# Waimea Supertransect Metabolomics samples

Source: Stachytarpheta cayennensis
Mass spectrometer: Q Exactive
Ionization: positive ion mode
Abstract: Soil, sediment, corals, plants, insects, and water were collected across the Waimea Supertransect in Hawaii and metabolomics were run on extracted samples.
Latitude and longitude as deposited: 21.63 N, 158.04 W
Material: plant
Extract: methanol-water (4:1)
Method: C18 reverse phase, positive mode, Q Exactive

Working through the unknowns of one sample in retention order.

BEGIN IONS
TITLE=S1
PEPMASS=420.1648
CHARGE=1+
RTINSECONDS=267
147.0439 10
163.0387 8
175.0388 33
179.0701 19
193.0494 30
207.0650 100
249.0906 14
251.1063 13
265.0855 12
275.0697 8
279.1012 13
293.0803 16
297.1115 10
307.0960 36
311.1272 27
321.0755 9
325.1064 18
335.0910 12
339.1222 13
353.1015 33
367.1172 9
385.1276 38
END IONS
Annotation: Ion C21H26NO8+, likely [M+NH4]+ of C21H22O8; structure open.

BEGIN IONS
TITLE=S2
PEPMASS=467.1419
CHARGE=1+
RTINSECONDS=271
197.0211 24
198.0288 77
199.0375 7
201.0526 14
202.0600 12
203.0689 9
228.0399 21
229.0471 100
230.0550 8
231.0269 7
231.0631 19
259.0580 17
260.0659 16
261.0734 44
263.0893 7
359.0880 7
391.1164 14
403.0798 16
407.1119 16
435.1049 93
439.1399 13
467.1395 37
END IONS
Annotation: Candidate ion formulas, none certain: C22H24N2NaO8+ (96% of fragment height); C22H22F3N2O6+ (90% of fragment height). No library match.

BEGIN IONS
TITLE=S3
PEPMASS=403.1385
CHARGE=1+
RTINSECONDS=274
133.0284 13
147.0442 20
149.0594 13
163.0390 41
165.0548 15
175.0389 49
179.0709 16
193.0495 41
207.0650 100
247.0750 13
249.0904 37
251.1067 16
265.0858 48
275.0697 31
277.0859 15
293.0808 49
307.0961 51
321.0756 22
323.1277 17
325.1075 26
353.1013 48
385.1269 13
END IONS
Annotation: Ion C21H23O8+, likely [M+H]+ of C21H22O8; structure open. Estimated probability 0.86.
Peak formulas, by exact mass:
- 133.0284 = C8H5O2+
- 147.0442 = C9H7O2+
- 149.0594 = C9H9O2+
- 163.0390 = C9H7O3+
- 165.0548 = C9H9O3+
- 175.0389 = C10H7O3+
- 179.0709 = C10H11O3+
- 193.0495 = C10H9O4+
- 207.0650 = C11H11O4+
- 251.1067 = C17H15O2+
- 265.0858 = C17H13O3+
- 277.0859 = C18H13O3+
- 293.0808 = C18H13O4+
- 321.0756 = C19H13O5+ loss of C2H10O3
- 323.1277 = C20H19O4+ loss of CH4O4
- 325.1075 = C19H17O5+ loss of C2H6O3

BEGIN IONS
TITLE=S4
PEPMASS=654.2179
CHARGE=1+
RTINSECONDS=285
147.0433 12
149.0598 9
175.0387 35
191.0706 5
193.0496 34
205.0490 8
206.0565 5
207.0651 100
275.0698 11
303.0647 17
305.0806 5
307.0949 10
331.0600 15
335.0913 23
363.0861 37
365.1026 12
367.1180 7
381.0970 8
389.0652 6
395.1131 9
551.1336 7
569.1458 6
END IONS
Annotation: Ion C33H36NO13+, likely [M+NH4]+ of C33H32O13; structure open. Estimated probability 0.87.
Peak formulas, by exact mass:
- 149.0598 = C9H9O2+
- 175.0387 = C10H7O3+
- 191.0706 = C11H11O3+
- 193.0496 = C10H9O4+
- 205.0490 = C11H9O4+
- 207.0651 = C11H11O4+
- 275.0698 = C18H11O3+
- 305.0806 = C19H13O4+
- 331.0600 = C20H11O5+
- 335.0913 = C20H15O5+
- 363.0861 = C21H15O6+
- 365.1026 = C21H17O6+
- 367.1180 = C21H19O6+
- 381.0970 = C21H17O7+
- 389.0652 = C22H13O7+
- 395.1131 = C22H19O7+
- 551.1336 = C32H23O9+
- 569.1458 = C32H25O10+ loss of CH11NO3

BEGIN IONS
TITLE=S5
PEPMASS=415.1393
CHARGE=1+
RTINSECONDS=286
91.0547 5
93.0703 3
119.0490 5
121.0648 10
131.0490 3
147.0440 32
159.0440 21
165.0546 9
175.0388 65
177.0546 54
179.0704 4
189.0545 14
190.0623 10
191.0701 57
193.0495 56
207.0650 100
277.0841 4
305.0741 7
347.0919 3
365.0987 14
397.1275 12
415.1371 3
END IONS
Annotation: Tentative composition C22H23O8+. Another ion of the same compound would help confirm this. Estimated probability 0.70.
Peak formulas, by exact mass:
- 91.0547 = C7H7+
- 119.0490 = C8H7O+
- 121.0648 = C8H9O+
- 147.0440 = C9H7O2+
- 159.0440 = C10H7O2+
- 165.0546 = C9H9O3+
- 175.0388 = C10H7O3+
- 177.0546 = C10H9O3+
- 179.0704 = C10H11O3+
- 189.0545 = C11H9O3+
- 191.0701 = C11H11O3+
- 193.0495 = C10H9O4+
- 207.0650 = C11H11O4+
- 415.1371 = C22H23O8+ precursor

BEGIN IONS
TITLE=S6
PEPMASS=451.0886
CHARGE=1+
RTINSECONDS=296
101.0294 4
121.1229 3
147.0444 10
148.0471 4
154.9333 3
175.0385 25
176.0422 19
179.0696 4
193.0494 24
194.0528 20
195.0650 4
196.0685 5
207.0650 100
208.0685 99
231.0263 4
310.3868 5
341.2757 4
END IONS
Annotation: No confident formula. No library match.

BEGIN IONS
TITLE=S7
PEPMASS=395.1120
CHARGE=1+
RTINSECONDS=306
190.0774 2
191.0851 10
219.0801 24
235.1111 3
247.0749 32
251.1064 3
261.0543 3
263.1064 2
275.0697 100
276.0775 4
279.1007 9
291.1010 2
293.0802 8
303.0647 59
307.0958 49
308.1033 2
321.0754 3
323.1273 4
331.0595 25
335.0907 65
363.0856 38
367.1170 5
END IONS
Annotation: Composition C22H19O7+; not identified further.

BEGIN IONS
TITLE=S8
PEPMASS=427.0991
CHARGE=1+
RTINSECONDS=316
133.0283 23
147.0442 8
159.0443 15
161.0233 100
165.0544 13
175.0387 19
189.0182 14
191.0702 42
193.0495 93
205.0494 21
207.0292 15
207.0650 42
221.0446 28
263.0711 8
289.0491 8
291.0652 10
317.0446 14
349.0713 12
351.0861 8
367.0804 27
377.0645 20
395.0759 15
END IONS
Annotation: Candidate ion formulas, none certain: C20H20NaO9+ (88% of fragment height). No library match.
